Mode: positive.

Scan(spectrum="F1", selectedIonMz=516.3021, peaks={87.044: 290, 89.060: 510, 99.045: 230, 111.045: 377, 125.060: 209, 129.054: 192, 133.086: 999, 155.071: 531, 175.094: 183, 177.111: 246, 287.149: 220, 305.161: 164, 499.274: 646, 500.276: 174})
C23H42N5O8+; most likely C23H41N5O8 as [M+H]+. No structure assigned. A better scan would help confirm this. Confidence 0.75. RT 215 s.
Peaks:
87.044 C4H7O2+
89.060 C4H9O2+
99.045 C5H7O2+
111.045 C6H7O2+
125.060 C7H9O2+
155.071 C8H11O3+
287.149 C14H23O6+
305.161 C14H25O7+

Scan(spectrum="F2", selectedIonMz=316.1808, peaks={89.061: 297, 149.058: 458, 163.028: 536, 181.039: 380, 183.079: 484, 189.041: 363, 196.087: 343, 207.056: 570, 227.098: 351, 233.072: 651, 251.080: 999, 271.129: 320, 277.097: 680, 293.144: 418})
Probably not a sample metabolite as such: calcium adduct ion, CaC15H29N2ONa+. Confidence 0.69. RT 234 s.

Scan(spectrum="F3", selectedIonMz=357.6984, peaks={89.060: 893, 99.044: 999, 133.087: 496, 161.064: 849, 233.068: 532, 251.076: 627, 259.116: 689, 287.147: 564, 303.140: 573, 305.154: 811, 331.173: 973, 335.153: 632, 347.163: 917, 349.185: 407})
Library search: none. No formula scored well. By mass alone: 89.060 C4H9O2+. Often a marker: 89.060 (polyethylene glycol unit); isomers are possible. RT 237 s.

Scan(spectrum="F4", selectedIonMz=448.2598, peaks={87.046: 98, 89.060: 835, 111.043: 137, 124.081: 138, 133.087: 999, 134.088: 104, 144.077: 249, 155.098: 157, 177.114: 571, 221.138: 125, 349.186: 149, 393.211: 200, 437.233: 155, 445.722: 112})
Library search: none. No formula scored well. By mass alone: 144.077 C5H10N3O2+, 89.060 C4H9O2+. Often a marker: 89.060 (polyethylene glycol unit); isomers are possible. RT 257 s.

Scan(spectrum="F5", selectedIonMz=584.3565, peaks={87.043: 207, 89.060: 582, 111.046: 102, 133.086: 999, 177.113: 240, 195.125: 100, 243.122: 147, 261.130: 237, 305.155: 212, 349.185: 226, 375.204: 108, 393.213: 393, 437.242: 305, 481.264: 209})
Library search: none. No formula scored well. By mass alone: 89.060 C4H9O2+. Often a marker: 89.060 (polyethylene glycol unit); isomers are possible. RT 258 s.

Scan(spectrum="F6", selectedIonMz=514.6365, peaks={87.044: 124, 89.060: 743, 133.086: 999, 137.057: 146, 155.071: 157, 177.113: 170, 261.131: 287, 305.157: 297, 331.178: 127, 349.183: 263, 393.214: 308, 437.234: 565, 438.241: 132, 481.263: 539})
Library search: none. No formula scored well. By mass alone: 89.060 C4H9O2+, 87.044 C4H7O2+. Often a marker: 89.060 (polyethylene glycol unit); isomers are possible. RT 274 s.

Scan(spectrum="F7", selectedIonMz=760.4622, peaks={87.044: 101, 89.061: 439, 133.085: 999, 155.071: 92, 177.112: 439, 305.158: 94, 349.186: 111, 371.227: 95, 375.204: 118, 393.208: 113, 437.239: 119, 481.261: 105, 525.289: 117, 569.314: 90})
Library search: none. No formula scored well. By mass alone: 87.044 C4H7O2+. RT 274 s.

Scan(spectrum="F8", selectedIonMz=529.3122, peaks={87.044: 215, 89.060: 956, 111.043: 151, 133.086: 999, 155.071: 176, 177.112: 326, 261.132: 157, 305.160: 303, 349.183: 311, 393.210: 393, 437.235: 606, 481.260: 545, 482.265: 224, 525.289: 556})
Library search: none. No formula scored well. By mass alone: 155.071 C8H11O3+, 89.060 C4H9O2+, 87.044 C4H7O2+. Often a marker: 89.060 (polyethylene glycol unit); isomers are possible. RT 276 s.

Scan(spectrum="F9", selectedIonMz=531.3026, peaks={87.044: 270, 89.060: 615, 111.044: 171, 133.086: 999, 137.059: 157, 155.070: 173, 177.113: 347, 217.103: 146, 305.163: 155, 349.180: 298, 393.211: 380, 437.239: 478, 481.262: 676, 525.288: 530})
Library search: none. No formula scored well. By mass alone: 111.044 C6H7O2+, 89.060 C4H9O2+, 87.044 C4H7O2+. Often a marker: 89.060 (polyethylene glycol unit); isomers are possible. RT 276 s.

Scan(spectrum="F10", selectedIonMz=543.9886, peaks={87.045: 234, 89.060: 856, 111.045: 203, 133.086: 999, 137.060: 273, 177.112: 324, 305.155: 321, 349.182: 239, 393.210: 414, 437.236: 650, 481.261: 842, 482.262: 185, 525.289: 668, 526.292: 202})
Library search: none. No formula scored well. By mass alone: 89.060 C4H9O2+, 87.045 C4H7O2+. Often a marker: 89.060 (polyethylene glycol unit); isomers are possible. RT 277 s.

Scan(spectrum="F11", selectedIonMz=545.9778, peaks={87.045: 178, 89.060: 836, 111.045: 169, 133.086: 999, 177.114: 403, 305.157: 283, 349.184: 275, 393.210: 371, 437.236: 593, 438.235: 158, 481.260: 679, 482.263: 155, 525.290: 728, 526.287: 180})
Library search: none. No formula scored well. By mass alone: 111.045 C6H7O2+, 89.060 C4H9O2+. Often a marker: 89.060 (polyethylene glycol unit); isomers are possible. RT 278 s.

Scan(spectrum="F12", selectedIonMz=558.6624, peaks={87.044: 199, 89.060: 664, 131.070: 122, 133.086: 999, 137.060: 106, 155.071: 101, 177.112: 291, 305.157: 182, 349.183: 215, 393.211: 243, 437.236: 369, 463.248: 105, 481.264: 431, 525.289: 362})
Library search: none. No formula scored well. By mass alone: 89.060 C4H9O2+, 87.044 C4H7O2+. Often a marker: 89.060 (polyethylene glycol unit); isomers are possible. RT 279 s.

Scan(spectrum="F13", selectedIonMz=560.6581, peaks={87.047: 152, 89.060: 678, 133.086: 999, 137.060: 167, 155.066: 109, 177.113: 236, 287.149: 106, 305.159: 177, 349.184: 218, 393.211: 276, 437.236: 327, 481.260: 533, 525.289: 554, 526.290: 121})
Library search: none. No formula scored well. By mass alone: 89.060 C4H9O2+. Often a marker: 89.060 (polyethylene glycol unit); isomers are possible. RT 279 s.

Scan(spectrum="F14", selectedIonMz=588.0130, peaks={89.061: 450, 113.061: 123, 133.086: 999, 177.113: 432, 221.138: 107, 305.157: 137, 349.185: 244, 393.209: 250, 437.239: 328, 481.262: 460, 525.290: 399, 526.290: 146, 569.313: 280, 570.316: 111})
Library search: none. No formula scored well. By mass alone: 113.061 C6H9O2+, 89.061 C4H9O2+. Often a marker: 89.061 (polyethylene glycol unit); isomers are possible. RT 281 s.

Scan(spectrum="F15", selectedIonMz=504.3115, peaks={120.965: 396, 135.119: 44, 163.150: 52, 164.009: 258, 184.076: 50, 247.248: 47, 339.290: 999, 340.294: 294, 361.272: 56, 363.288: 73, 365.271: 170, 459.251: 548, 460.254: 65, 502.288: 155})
Ion formula probably C25H47NO7P+. A better scan would help confirm this. Confidence 0.64. RT 422 s.
Peaks:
184.076 C12H10NO+
339.290 C21H39O3+ loss of C4H8NO4P
459.251 C23H40O7P+ loss of C2H7N

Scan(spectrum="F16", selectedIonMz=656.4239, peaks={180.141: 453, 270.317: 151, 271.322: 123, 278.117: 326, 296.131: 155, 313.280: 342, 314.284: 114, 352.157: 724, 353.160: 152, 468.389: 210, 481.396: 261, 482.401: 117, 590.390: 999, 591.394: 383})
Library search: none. No formula scored well. RT 469 s.

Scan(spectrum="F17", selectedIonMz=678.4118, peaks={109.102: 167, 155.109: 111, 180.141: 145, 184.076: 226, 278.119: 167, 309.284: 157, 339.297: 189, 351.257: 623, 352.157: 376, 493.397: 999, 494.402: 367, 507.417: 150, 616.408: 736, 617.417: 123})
Ion formula probably C35H62NNaO8P+. Another ion of the same compound would help confirm this. Confidence 0.60. RT 476 s.
Peaks:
109.102 C8H13+
184.076 C12H10NO+
278.119 C18H16NO2+
351.257 C24H33NO+•

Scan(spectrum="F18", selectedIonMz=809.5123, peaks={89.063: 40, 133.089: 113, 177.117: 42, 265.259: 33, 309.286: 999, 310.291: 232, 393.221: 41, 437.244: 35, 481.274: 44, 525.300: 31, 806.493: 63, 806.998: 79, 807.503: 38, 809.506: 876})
Ion formula probably C46H75NaO8P+. Another ion of the same compound would help confirm this. RT 493 s.

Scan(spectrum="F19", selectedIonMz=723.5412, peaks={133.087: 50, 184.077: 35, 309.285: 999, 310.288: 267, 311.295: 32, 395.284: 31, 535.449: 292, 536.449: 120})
Ion formula C39H77N2NaO6P+; adduct and structure open. A better scan would help confirm this. RT 539 s.

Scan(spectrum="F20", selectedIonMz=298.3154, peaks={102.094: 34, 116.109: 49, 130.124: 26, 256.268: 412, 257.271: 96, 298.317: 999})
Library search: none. No formula scored well. Precursor loses C3H6 to 256.268. RT 556 s.

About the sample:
Source given for the study: food metagenome
Instrument: maXis
Method: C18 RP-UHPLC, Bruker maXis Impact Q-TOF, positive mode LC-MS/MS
Material: food and beverage
Extract: ethanol
Data set: Global Foodomics dataset 3500
Tags: food
